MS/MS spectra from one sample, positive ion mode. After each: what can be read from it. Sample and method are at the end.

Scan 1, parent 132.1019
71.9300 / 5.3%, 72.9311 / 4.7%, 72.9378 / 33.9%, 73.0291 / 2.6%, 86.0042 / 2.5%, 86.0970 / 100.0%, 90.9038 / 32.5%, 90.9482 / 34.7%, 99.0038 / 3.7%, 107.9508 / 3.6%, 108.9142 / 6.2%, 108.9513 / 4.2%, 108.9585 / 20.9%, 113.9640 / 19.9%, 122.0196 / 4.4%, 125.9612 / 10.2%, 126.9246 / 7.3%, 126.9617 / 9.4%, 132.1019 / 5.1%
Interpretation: Tentatively Leucine, CC(C)CC(N)C(=O)O or a related isomer (C6H13NO2, [M+H]+). Some main peaks are unassigned, so the spectrum may be mixed. Elutes at 44 s.

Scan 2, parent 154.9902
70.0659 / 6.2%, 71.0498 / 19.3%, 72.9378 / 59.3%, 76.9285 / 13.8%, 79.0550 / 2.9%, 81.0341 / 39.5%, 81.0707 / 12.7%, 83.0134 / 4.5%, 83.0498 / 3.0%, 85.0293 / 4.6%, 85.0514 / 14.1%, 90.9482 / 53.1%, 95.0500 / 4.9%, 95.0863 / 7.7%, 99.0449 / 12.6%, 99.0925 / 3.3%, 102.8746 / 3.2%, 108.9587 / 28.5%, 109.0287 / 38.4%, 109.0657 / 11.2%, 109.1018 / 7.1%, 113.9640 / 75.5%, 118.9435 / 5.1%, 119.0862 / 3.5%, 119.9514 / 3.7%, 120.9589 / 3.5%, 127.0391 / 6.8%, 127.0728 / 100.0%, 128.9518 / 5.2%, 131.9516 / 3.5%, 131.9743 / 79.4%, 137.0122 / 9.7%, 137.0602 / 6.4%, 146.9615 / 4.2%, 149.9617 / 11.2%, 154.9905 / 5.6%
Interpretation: Likely inorganic or metal-containing ion. A better scan would help confirm this. Confidence 0.78. Elutes at 45 s.

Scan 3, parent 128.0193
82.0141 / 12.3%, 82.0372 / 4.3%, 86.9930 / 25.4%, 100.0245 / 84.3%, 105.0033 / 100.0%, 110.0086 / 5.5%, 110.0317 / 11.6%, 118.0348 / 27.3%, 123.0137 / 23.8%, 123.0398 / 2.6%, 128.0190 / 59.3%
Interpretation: Reads as magnesium adduct ion (MgC3H6NO3+). Confidence 0.73. Elutes at 46 s.

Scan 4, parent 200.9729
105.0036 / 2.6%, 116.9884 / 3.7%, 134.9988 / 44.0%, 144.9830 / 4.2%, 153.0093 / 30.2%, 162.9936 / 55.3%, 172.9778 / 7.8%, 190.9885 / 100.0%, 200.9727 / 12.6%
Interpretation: Reads as calcium adduct ion (CaC8H3NO3+). Confidence 0.88. Elutes at 47 s.

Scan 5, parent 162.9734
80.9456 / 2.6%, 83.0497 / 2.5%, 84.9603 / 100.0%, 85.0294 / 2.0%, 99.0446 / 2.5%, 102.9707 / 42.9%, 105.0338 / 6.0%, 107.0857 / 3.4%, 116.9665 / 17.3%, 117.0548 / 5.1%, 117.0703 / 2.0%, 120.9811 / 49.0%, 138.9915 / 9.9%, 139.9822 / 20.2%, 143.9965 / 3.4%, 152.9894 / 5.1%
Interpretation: Reads as calcium adduct ion (CaC3H7O3S+). Confidence 0.65. Elutes at 40 s.

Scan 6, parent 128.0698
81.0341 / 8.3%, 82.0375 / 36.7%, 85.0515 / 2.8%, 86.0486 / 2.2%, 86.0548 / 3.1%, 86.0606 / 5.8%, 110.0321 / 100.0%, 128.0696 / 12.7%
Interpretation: Low-mass fragments fit 86.0606 C4H8NO+, 81.0341 C5H5O+. No formula scored well. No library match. Elutes at 43 s.

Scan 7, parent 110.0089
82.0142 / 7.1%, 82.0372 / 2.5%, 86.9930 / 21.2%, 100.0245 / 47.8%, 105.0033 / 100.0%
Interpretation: Reads as magnesium adduct ion (MgC3H4NO2+). Confidence 0.96. Elutes at 46 s.

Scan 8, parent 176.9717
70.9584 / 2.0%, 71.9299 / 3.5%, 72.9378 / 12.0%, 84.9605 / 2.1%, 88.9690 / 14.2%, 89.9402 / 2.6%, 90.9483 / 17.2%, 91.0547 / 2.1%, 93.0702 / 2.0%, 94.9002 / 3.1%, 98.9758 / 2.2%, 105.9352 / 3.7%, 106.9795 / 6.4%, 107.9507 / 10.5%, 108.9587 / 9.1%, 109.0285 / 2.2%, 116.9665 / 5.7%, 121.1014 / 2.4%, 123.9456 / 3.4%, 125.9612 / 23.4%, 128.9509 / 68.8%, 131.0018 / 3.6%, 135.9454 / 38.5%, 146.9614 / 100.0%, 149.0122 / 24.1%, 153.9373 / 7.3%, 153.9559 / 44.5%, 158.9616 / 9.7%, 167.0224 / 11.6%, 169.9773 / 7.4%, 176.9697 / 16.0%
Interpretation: Likely inorganic or metal-containing ion. Confidence 0.80. Elutes at 45 s.

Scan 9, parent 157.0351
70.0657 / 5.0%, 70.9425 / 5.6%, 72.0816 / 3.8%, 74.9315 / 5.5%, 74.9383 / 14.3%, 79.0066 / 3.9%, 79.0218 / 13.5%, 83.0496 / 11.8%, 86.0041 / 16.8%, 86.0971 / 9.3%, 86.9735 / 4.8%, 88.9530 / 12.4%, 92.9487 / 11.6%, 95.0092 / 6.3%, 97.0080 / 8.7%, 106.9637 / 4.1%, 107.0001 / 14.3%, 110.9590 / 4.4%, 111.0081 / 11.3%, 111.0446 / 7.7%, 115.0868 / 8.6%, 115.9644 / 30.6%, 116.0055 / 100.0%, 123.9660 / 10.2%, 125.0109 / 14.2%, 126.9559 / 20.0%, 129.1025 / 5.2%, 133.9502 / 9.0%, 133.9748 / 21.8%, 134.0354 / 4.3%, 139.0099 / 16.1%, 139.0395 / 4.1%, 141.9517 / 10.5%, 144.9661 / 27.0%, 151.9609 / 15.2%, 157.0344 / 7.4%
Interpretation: Tentative composition C4H13O2S2+. This spectrum alone may not be enough to confirm it. Some main peaks are unassigned, so the spectrum may be mixed. Elutes at 45 s.

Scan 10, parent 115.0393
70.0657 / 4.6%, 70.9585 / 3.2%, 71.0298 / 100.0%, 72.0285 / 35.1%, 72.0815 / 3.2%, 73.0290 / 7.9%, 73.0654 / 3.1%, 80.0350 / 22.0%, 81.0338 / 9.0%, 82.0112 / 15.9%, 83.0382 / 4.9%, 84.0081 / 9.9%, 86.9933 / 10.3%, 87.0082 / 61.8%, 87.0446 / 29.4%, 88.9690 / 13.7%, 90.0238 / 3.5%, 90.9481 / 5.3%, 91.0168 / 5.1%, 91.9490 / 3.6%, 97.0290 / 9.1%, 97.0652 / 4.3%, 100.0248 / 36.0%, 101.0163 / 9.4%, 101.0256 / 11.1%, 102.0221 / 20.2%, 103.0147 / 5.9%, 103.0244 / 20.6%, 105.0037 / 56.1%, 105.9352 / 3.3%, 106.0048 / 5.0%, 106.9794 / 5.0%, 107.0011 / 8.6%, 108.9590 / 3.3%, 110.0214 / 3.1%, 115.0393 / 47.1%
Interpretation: Tentative composition C5H7O3+. Some main peaks are unassigned, so the spectrum may be mixed. Elutes at 47 s.

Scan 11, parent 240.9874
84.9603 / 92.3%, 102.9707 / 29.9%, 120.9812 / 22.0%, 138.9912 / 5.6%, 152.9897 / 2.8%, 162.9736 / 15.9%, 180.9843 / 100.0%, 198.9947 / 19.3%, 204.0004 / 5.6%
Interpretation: Likely inorganic or metal-containing ion. Confidence 0.80. Elutes at 41 s.

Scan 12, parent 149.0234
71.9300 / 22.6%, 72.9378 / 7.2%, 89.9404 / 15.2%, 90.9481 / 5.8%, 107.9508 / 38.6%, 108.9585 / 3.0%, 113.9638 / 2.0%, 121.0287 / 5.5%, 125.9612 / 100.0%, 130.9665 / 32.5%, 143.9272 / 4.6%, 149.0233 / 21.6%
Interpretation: Likely inorganic or metal-containing ion. Confidence 0.80. Elutes at 42 s.

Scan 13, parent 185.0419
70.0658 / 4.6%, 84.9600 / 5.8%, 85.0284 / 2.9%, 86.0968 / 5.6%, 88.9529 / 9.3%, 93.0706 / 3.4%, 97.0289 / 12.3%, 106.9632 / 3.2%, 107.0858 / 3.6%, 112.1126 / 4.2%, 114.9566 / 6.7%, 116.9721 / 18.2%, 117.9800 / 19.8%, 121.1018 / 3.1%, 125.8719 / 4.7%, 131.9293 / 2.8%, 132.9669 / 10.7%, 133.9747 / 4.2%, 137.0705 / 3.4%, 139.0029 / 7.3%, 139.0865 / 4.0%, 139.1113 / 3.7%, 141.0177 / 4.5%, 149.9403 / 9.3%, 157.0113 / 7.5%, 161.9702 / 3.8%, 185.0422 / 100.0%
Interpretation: Precursor loses C2H4 to 157.0113. Low-mass fragments fit 85.0284 C4H5O2+. No formula scored well. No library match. Elutes at 41 s.

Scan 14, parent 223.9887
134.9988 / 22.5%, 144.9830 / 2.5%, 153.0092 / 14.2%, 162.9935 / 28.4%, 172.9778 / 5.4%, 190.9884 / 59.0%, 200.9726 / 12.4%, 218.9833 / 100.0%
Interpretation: Likely metal adduct ion. Confidence 0.58. Elutes at 47 s.

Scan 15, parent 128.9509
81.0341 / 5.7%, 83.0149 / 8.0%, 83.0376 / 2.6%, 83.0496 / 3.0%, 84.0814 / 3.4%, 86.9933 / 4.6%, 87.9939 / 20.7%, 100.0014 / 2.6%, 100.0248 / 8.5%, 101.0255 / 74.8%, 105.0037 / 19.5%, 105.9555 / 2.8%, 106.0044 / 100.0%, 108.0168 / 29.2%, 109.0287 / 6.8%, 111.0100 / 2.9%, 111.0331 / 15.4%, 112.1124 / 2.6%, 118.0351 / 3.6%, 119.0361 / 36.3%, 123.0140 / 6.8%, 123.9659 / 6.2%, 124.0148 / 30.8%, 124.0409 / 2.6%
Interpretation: No formula scored well. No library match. Elutes at 46 s.

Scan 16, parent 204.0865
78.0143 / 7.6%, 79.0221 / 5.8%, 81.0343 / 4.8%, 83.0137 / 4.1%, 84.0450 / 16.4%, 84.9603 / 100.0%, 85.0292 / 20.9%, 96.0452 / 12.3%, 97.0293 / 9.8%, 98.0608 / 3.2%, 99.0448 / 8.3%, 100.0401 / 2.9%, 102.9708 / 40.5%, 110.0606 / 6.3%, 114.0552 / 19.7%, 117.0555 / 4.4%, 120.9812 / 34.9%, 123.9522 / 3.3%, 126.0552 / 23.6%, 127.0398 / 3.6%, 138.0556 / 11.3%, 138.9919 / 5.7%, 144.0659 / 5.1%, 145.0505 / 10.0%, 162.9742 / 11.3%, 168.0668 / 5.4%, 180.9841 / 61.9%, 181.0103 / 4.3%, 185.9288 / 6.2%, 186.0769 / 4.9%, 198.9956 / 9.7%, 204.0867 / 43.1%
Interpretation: Composition C8H14NO5+; not identified further. Some main peaks are unassigned, so the spectrum may be mixed. Elutes at 40 s.

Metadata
Mass spectrometer: Q Exactive
Study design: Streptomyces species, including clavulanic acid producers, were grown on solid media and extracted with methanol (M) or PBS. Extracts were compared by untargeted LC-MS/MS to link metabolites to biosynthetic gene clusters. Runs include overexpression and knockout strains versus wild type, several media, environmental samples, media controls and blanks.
Extract: methanol
Medium: SY
Run type: medium control
Title: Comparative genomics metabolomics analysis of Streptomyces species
